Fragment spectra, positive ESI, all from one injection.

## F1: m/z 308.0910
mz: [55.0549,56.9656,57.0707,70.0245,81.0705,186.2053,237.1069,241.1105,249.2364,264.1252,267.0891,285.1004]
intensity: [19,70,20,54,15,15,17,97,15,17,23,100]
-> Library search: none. Formula: undetermined. Small ions: 81.0705 C6H9+, 57.0707 C4H9+, 55.0549 C4H7+. tR 7.7 min.

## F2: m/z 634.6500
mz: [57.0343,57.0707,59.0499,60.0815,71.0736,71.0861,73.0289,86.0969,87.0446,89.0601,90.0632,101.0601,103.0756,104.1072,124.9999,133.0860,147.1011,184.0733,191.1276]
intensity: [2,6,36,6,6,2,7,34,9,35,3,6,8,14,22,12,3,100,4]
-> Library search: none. Formula: undetermined. Small ions: 104.1072 C5H14NO+, 89.0601 C4H9O2+, 87.0446 C4H7O2+, 86.0969 C5H12N+, 73.0289 C3H5O2+, 60.0815 C3H10N+, 59.0499 C3H7O+, 57.0707 C4H9+. Possible markers: 89.0601 (polyethylene glycol unit). tR 7.7 min.

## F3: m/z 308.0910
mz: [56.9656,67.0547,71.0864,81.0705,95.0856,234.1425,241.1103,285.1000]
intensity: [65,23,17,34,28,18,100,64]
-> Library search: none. Formula: undetermined. Small ions: 95.0856 C7H11+, 81.0705 C6H9+, 71.0864 C5H11+, 67.0547 C5H7+. tR 7.7 min.

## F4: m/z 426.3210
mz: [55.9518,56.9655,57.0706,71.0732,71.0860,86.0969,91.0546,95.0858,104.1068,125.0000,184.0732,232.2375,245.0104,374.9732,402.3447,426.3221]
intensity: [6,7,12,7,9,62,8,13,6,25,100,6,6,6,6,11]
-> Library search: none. Formula: undetermined. Small ions: 104.1068 C5H14NO+, 95.0858 C7H11+, 91.0546 C7H7+, 86.0969 C5H12N+, 71.0860 C5H11+, 57.0706 C4H9+. tR 7.7 min.

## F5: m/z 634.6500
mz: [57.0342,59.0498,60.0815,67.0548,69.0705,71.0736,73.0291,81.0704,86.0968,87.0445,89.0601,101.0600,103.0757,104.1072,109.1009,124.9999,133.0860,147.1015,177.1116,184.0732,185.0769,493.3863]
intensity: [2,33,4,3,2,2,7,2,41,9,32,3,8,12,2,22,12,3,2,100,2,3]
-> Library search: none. Formula: undetermined. Small ions: 104.1072 C5H14NO+, 89.0601 C4H9O2+, 87.0445 C4H7O2+, 86.0968 C5H12N+, 73.0291 C3H5O2+, 59.0498 C3H7O+. Possible markers: 89.0601 (polyethylene glycol unit). tR 7.7 min.

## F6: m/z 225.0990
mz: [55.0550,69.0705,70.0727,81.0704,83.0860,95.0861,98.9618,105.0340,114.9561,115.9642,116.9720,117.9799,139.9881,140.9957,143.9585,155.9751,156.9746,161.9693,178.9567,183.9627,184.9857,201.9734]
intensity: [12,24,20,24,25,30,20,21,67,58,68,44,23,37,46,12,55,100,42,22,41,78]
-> Reads as inorganic or metal-containing ion. A better scan would help confirm this. tR 7.7 min.

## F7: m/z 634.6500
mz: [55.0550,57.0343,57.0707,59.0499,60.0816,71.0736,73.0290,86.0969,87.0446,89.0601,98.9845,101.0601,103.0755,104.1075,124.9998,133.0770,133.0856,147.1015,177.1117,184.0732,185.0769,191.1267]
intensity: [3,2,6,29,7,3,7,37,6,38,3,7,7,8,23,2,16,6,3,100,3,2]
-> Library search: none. Formula: undetermined. Small ions: 104.1075 C5H14NO+, 89.0601 C4H9O2+, 87.0446 C4H7O2+, 86.0969 C5H12N+, 73.0290 C3H5O2+, 60.0816 C3H10N+, 59.0499 C3H7O+, 57.0707 C4H9+. Possible markers: 89.0601 (polyethylene glycol unit). tR 7.7 min.

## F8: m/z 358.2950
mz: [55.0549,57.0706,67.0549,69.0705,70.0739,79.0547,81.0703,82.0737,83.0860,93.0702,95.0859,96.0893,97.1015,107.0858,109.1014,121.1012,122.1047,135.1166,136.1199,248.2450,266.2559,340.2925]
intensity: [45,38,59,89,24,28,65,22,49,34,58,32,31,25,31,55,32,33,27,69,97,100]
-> The ion is C20H40NO4+. A better scan would help confirm this. tR 7.7 min.
Annotated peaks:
  m/z 135.1166 C10H15+
  m/z 121.1012 C9H13+
  m/z 109.1014 C8H13+
  m/z 107.0858 C8H11+
  m/z 97.1015 C7H13+
  m/z 95.0859 C7H11+
  m/z 93.0702 C7H9+
  m/z 83.0860 C6H11+
  m/z 81.0703 C6H9+
  m/z 79.0547 C6H7+
  m/z 69.0705 C5H9+
  m/z 67.0549 C5H7+
  m/z 57.0706 C4H9+
  m/z 55.0549 C4H7+

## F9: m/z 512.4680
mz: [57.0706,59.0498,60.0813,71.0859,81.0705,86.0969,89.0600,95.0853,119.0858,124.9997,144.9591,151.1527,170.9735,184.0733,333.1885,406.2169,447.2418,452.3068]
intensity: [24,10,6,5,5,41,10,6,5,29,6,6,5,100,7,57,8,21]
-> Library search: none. Formula: undetermined. Small ions: 119.0858 C9H11+, 89.0600 C4H9O2+, 86.0969 C5H12N+, 81.0705 C6H9+, 71.0859 C5H11+, 60.0813 C3H10N+, 59.0498 C3H7O+, 57.0706 C4H9+. tR 7.7 min.

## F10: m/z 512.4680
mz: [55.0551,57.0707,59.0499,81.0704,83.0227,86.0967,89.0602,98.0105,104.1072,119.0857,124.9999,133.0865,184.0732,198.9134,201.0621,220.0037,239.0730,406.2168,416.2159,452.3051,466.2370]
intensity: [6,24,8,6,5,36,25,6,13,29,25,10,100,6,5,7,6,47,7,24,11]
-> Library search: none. Formula: undetermined. Small ions: 119.0857 C9H11+, 104.1072 C5H14NO+, 89.0602 C4H9O2+, 86.0967 C5H12N+, 81.0704 C6H9+, 59.0499 C3H7O+, 57.0707 C4H9+, 55.0551 C4H7+. Possible markers: 89.0602 (polyethylene glycol unit). tR 7.7 min.

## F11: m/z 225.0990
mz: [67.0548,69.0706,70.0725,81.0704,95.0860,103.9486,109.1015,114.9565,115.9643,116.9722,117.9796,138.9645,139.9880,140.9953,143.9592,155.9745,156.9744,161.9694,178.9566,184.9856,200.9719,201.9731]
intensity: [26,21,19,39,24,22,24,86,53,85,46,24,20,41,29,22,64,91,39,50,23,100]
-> Reads as inorganic or metal-containing ion. A better scan would help confirm this. tR 7.7 min.

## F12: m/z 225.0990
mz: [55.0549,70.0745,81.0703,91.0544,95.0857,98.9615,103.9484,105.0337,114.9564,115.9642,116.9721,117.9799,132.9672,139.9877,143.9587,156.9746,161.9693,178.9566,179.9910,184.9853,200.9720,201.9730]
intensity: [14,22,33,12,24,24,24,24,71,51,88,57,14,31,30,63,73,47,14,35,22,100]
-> Reads as inorganic or metal-containing ion. A better scan would help confirm this. tR 7.7 min.

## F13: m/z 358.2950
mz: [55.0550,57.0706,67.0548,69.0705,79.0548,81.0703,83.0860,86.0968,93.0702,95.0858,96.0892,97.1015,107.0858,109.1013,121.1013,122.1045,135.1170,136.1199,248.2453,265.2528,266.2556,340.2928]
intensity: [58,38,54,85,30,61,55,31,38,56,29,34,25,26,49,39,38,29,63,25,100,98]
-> Best ion formula, uncertain: C20H40NO4+. A better scan would help confirm this. tR 7.7 min.
Annotated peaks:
  m/z 265.2528 C18H33O+ (loss of C2H7NO3)
  m/z 135.1170 C10H15+
  m/z 121.1013 C9H13+
  m/z 109.1013 C8H13+
  m/z 107.0858 C8H11+
  m/z 97.1015 C7H13+
  m/z 95.0858 C7H11+
  m/z 93.0702 C7H9+
  m/z 86.0968 C5H12N+
  m/z 83.0860 C6H11+
  m/z 81.0703 C6H9+
  m/z 79.0548 C6H7+
  m/z 69.0705 C5H9+
  m/z 67.0548 C5H7+
  m/z 57.0706 C4H9+
  m/z 55.0550 C4H7+

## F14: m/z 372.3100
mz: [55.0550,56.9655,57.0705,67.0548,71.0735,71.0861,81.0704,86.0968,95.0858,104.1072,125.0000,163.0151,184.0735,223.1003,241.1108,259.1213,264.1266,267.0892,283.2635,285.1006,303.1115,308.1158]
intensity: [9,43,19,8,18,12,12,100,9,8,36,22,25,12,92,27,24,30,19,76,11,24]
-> Best ion formula, uncertain: C21H42NO4+. Much of the strong signal is not assigned to this ion. tR 7.7 min.

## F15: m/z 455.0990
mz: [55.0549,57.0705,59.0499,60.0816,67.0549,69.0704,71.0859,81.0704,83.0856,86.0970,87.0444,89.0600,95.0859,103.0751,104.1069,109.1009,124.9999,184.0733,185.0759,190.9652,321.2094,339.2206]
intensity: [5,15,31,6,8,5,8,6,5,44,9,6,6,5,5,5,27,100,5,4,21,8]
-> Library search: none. Formula: undetermined. Small ions: 104.1069 C5H14NO+, 95.0859 C7H11+, 89.0600 C4H9O2+, 87.0444 C4H7O2+, 86.0970 C5H12N+, 83.0856 C6H11+, 81.0704 C6H9+, 71.0859 C5H11+, 69.0704 C5H9+, 67.0549 C5H7+, 60.0816 C3H10N+, 59.0499 C3H7O+, 57.0705 C4H9+. tR 7.7 min.

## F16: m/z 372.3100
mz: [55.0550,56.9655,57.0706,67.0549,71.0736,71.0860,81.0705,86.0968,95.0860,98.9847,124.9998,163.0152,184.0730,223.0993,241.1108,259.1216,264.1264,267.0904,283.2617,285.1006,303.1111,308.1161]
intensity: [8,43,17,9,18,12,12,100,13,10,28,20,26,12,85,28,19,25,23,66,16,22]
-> Best ion formula, uncertain: C21H42NO4+. Much of the strong signal is not assigned to this ion. tR 7.7 min.

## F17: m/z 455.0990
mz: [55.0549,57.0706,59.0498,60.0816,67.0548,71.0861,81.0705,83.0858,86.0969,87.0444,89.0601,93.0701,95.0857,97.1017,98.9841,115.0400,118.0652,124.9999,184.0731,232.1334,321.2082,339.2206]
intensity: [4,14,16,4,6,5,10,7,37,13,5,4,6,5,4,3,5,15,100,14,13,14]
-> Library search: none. Formula: undetermined. Small ions: 95.0857 C7H11+, 89.0601 C4H9O2+, 87.0444 C4H7O2+, 86.0969 C5H12N+, 83.0858 C6H11+, 81.0705 C6H9+, 67.0548 C5H7+, 59.0498 C3H7O+, 57.0706 C4H9+. tR 7.7 min.

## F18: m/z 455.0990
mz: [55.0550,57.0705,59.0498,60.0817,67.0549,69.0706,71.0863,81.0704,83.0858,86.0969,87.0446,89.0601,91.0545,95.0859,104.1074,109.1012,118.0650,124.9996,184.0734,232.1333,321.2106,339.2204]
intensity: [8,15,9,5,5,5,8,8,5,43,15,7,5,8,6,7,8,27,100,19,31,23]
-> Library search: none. Formula: undetermined. Small ions: 104.1074 C5H14NO+, 95.0859 C7H11+, 91.0545 C7H7+, 89.0601 C4H9O2+, 87.0446 C4H7O2+, 86.0969 C5H12N+, 83.0858 C6H11+, 81.0704 C6H9+, 71.0863 C5H11+, 60.0817 C3H10N+, 59.0498 C3H7O+, 57.0705 C4H9+, 55.0550 C4H7+. tR 7.7 min.

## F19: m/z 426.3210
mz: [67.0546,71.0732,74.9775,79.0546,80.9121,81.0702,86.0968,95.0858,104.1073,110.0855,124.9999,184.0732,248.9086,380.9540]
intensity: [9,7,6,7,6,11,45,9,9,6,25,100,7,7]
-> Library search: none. Formula: undetermined. Small ions: 104.1073 C5H14NO+, 95.0858 C7H11+, 86.0968 C5H12N+, 81.0702 C6H9+, 79.0546 C6H7+, 67.0546 C5H7+. tR 7.7 min.

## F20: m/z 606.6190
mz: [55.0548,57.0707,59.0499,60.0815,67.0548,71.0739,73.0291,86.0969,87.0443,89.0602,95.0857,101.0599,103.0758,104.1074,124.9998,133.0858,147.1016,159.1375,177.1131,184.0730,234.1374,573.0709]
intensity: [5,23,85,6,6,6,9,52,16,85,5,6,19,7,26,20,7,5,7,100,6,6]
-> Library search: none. Formula: undetermined. Small ions: 104.1074 C5H14NO+, 95.0857 C7H11+, 89.0602 C4H9O2+, 87.0443 C4H7O2+, 86.0969 C5H12N+, 73.0291 C3H5O2+, 67.0548 C5H7+, 60.0815 C3H10N+, 59.0499 C3H7O+, 57.0707 C4H9+, 55.0548 C4H7+. Possible markers: 89.0602 (polyethylene glycol unit). tR 7.7 min.

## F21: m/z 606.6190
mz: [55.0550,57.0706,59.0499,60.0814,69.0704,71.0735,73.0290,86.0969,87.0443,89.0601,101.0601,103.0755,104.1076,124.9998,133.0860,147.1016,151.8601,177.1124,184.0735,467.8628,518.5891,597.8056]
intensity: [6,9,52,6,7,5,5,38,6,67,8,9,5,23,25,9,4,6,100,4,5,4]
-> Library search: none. Formula: undetermined. Small ions: 104.1076 C5H14NO+, 89.0601 C4H9O2+, 87.0443 C4H7O2+, 86.0969 C5H12N+, 69.0704 C5H9+, 60.0814 C3H10N+, 59.0499 C3H7O+, 57.0706 C4H9+, 55.0550 C4H7+. Possible markers: 89.0601 (polyethylene glycol unit). tR 7.7 min.

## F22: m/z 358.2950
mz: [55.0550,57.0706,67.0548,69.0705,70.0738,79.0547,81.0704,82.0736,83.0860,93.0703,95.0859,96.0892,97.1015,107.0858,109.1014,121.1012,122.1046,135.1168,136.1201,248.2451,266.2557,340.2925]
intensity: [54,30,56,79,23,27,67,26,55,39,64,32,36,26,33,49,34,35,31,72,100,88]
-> Best ion formula, uncertain: C20H40NO4+. A better scan would help confirm this. tR 7.7 min.
Annotated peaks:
  m/z 135.1168 C10H15+
  m/z 121.1012 C9H13+
  m/z 109.1014 C8H13+
  m/z 107.0858 C8H11+
  m/z 97.1015 C7H13+
  m/z 95.0859 C7H11+
  m/z 93.0703 C7H9+
  m/z 83.0860 C6H11+
  m/z 81.0704 C6H9+
  m/z 79.0547 C6H7+
  m/z 69.0705 C5H9+
  m/z 67.0548 C5H7+
  m/z 57.0706 C4H9+
  m/z 55.0550 C4H7+

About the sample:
Instrument: Q Exactive
Preparation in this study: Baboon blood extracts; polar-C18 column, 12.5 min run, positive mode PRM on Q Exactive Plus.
Study design: Targeted PRM metabolomics of blood from baboons, some infected with Trypanosoma cruzi (Chagas disease), sampled at several time points after infection. Runs include blanks, pooled QCs and a standard mix.
Sample: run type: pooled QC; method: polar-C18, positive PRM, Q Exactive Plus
Project: Massive UTEP BB Pos PRM 04192019
